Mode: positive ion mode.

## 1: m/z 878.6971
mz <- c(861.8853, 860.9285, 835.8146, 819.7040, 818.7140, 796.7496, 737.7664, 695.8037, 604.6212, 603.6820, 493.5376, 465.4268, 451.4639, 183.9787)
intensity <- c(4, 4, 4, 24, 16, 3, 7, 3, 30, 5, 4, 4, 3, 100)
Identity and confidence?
Tentatively the lipid PC 44:3 (C52H98NO8P, [M+H-H2O]+). Estimated probability 0.58. Observed at 66.8 min.
Peak assignments: m/z 603.6820 C43H87+

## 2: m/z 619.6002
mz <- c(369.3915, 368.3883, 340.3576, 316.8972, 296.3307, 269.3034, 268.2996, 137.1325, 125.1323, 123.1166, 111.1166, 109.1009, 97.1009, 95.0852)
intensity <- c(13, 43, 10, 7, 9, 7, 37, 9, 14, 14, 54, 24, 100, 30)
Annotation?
Low-mass fragments fit 137.1325 C10H17+, 125.1323 C9H17+, 123.1166 C9H15+, 111.1166 C8H15+, 109.1009 C8H13+, 97.1009 C7H13+, 95.0852 C7H11+. Observed at 66.9 min.

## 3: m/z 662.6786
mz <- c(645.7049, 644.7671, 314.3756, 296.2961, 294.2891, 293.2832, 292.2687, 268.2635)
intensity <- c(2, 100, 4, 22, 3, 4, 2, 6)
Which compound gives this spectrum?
The ion is C44H88NO2+. A better scan would help confirm this. Some main peaks are unassigned, so the spectrum may be mixed. Observed at 67.1 min.

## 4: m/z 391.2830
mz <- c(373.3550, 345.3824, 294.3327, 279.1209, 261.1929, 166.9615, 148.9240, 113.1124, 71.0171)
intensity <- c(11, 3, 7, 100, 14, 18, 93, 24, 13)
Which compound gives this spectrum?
Best ion formula, uncertain: C24H39O4+. A better scan would help confirm this. Some main peaks are unassigned, so the spectrum may be mixed. Observed at 67.2 min.

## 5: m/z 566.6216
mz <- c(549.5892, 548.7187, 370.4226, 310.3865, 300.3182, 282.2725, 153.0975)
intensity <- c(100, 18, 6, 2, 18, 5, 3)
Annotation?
Best ion formula, uncertain: C38H80NO+. A better scan would help confirm this. Observed at 67.6 min.

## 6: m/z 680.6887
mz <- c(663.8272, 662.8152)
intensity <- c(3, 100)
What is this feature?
Likely inorganic or metal-containing ion. Estimated probability 0.65. Observed at 67.7 min.

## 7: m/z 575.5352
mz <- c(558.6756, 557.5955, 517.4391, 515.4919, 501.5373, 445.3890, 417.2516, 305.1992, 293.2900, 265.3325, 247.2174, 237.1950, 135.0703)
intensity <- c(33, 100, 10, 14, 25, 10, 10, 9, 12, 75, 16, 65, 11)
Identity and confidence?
Best ion formula, uncertain: C36H72NaO3+. This ion alone may not settle the call. Observed at 67.7 min.

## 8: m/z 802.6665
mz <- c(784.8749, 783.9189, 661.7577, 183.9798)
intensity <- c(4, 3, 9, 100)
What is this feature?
Best ion formula, uncertain: C46H93NO7P+. A better scan would help confirm this. Observed at 67.9 min.

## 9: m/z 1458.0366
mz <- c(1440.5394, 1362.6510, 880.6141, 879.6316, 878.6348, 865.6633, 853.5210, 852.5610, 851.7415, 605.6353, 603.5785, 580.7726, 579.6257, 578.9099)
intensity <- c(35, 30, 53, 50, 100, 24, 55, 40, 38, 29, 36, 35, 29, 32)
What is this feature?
Best ion formula, uncertain: C81H151O17P2+. This ion alone may not settle the call. Some main peaks are unassigned, so the spectrum may be mixed. Observed at 67.9 min.

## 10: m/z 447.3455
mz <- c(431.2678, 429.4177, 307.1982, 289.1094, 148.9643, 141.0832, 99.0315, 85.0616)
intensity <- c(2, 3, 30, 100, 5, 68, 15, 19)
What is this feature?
Best ion formula, uncertain: C28H47O4+. Some main peaks are unassigned, so the spectrum may be mixed. Observed at 68.2 min.

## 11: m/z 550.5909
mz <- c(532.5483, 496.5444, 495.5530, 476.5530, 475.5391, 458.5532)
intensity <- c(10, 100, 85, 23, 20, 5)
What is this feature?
Best ion formula, uncertain: C37H76NO+. Observed at 68.3 min.

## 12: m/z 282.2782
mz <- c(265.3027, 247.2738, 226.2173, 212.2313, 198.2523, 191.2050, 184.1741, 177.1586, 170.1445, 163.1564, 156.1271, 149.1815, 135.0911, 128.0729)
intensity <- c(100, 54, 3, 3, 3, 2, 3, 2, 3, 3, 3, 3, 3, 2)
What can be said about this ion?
Best ion formula, uncertain: C18H36NO+. Some main peaks are unassigned, so the spectrum may be mixed. Observed at 68.6 min.

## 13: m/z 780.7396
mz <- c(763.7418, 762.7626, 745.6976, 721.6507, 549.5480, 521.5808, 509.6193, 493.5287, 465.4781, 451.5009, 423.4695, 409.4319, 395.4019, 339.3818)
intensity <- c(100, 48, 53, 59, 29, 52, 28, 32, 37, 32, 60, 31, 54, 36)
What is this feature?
The ion is C49H98NO5+. A better scan would help confirm this. Observed at 68.8 min.

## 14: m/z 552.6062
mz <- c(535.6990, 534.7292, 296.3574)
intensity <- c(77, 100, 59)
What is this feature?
Likely inorganic or metal-containing ion. Estimated probability 0.80. Observed at 68.8 min.

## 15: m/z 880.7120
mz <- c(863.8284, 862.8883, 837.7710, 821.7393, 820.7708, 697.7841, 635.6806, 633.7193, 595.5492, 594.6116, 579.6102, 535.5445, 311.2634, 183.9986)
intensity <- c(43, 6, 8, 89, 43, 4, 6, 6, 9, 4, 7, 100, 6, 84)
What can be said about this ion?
Best ion formula, uncertain: C52H99NO7P+. Observed at 68.9 min.

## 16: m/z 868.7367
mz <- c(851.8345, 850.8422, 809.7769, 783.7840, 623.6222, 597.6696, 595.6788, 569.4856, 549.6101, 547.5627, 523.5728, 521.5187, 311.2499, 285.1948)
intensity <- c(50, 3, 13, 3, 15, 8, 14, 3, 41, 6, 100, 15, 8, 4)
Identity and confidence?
Best ion formula, uncertain: C55H98NO6+. Observed at 69.1 min.

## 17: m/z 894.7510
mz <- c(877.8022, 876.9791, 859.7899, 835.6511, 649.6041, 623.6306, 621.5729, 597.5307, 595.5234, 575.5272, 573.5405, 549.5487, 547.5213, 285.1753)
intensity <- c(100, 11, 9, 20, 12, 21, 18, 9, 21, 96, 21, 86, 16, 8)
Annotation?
Best ion formula, uncertain: C57H100NO6+. Class: Glycerolipids. Estimated probability 0.64. Observed at 69.2 min.
Peak assignments: m/z 623.6306 C41H83O3+ | m/z 575.5272 C37H69NO3+• | m/z 573.5405 C42H69+ | m/z 547.5213 C40H67+

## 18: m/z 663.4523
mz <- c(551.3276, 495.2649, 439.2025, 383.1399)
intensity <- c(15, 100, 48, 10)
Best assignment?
[M+H]+ of C42H63O4P; probably Tris(2,4-di-tert-butylphenyl)phosphate, CC(C)(C)c1ccc(OP(=O)(Oc2ccc(C(C)(C)C)cc2C(C)(C)C)Oc2ccc(C(C)(C)C)cc2C(C)(C)C)c(C(C)(C)C)c1 or a near isomer. Class: Organic phosphoric acids and derivatives. Estimated probability 0.83. Observed at 69.3 min.
Peak assignments: m/z 551.3276 C34H48O4P+ | m/z 495.2649 C30H40O4P+ | m/z 439.2025 C26H32O4P+ | m/z 383.1399 C22H24O4P+
Possible structures for C42H63O4P [M+H]+ (probability): Tris(2,4-di-tert-butylphenyl)phosphate, CC(C)(C)c1ccc(OP(=O)(Oc2ccc(C(C)(C)C)cc2C(C)(C)C)Oc2ccc(C(C)(C)C)cc2C(C)(C)C)c(C(C)(C)C)c1 (43%) | tris(3,5-ditert-butylphenyl) phosphate, CC(C)(C)c1cc(OP(=O)(Oc2cc(C(C)(C)C)cc(C(C)(C)C)c2)Oc2cc(C(C)(C)C)cc(C(C)(C)C)c2)cc(C(C)(C)C)c1 (3%) | other (54%)

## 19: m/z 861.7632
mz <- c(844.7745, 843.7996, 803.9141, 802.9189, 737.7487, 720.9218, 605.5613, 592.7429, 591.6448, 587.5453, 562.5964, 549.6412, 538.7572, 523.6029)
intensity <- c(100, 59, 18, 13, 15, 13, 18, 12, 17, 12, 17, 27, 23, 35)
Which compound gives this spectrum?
Best ion formula, uncertain: C53H101N2O6+. This ion alone may not settle the call. Observed at 69.9 min.

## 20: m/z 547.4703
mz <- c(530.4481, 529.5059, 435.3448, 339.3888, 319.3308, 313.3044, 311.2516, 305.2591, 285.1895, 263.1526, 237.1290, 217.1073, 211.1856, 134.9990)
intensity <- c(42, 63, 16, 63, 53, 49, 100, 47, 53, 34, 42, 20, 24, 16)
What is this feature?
The ion is C35H63O4+. A better scan would help confirm this. Observed at 70.0 min.

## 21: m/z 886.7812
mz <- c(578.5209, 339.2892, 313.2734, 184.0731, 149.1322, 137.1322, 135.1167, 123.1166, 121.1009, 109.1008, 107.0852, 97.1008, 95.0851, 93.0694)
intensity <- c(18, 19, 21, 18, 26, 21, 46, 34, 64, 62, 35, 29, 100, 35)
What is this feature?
Best ion formula, uncertain: C56H104NO6+. Observed at 70.4 min.
Peak assignments: m/z 339.2892 C21H39O3+ | m/z 313.2734 C19H37O3+ | m/z 184.0731 C9H12O4+• | m/z 149.1322 C11H17+ | m/z 137.1322 C10H17+ | m/z 135.1167 C10H15+ | m/z 123.1166 C9H15+ | m/z 121.1009 C9H13+ | m/z 109.1008 C8H13+ | m/z 107.0852 C8H11+ | m/z 97.1008 C7H13+ | m/z 95.0851 C7H11+ | m/z 93.0694 C7H9+

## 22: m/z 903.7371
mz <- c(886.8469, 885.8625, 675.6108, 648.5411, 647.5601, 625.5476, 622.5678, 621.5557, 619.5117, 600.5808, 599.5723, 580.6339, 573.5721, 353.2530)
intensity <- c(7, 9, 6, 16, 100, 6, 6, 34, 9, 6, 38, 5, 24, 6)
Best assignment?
Likely formula C57H100O6 ([M+Na]+, ion C57H100NaO6+). A better scan would help confirm this. Estimated probability 0.90. Observed at 70.4 min.
Peak assignments: m/z 621.5557 C41H74NaO2+ | m/z 599.5723 C39H76NaO2+

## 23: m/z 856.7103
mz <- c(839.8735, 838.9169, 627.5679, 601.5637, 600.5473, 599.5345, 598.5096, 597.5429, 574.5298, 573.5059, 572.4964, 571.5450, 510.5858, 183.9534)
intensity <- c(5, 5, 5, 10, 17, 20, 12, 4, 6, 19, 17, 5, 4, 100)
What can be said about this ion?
Best ion formula, uncertain: C50H99NO7P+. A better scan would help confirm this. Observed at 70.6 min.

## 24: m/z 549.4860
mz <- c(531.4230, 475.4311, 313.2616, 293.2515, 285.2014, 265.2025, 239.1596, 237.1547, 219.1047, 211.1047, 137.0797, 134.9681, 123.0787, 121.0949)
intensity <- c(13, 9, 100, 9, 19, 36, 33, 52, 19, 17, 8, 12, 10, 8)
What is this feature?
The ion is C35H65O4+. A better scan would help confirm this. Observed at 70.7 min.

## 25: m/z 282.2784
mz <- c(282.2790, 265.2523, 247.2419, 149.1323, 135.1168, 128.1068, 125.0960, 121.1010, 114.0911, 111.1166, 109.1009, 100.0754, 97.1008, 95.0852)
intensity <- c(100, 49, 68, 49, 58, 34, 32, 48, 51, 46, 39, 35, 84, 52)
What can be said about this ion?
Tentatively the lipid FA 18:1 amide (C18H35NO, [M+H]+). Estimated probability 0.62. Observed at 70.7 min.
Peak assignments: m/z 282.2790 C18H36NO+ precursor | m/z 265.2523 C18H33O+ (NH3 lost) | m/z 247.2419 C18H31+ (H2O + NH3 lost) | m/z 149.1323 C11H17+ | m/z 135.1168 C10H15+ | m/z 128.1068 C7H14NO+ | m/z 125.0960 C8H13O+ | m/z 121.1010 C9H13+ | m/z 114.0911 C6H12NO+ | m/z 111.1166 C8H15+ | m/z 109.1009 C8H13+ | m/z 100.0754 C5H10NO+ | m/z 97.1008 C7H13+ | m/z 95.0852 C7H11+

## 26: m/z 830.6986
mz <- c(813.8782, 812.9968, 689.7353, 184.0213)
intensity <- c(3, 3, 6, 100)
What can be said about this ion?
Best ion formula, uncertain: C48H97NO7P+. A better scan would help confirm this. Some main peaks are unassigned, so the spectrum may be mixed. Observed at 70.8 min.

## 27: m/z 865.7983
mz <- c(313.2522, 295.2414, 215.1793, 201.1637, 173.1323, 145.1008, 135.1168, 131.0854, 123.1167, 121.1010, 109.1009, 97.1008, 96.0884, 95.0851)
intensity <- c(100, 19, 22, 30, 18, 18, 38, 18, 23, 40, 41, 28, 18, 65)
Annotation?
Low-mass fragments fit 173.1323 C13H17+, 145.1008 C11H13+, 135.1168 C10H15+, 131.0854 C10H11+, 123.1167 C9H15+, 121.1010 C9H13+, 109.1009 C8H13+, 97.1008 C7H13+, 95.0851 C7H11+. Observed at 71.0 min.

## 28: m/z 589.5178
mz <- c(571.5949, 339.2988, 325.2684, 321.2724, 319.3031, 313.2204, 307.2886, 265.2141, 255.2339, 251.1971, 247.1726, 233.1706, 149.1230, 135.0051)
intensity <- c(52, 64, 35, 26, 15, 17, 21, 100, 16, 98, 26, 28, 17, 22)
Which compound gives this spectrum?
The ion is C38H69O4+. A better scan would help confirm this. Observed at 71.0 min.

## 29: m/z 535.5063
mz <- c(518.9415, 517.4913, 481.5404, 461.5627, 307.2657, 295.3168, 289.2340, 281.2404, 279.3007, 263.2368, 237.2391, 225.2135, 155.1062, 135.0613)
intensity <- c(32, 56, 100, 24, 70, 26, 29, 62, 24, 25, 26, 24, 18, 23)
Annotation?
Low-mass fragments fit 155.1062 C9H15O2+. Observed at 71.1 min.

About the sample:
Organism or sample type: Homo sapiens
Acquired on: LTQ Orbitrap Velos
Preparation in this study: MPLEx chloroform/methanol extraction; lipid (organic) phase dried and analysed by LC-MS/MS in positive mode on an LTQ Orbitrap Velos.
Run details: material: Calu-3 2B4 cells; time: 7 hours; method: lipidomics, positive mode; treatment: MERS-CoV delta4b mutant infection
Study: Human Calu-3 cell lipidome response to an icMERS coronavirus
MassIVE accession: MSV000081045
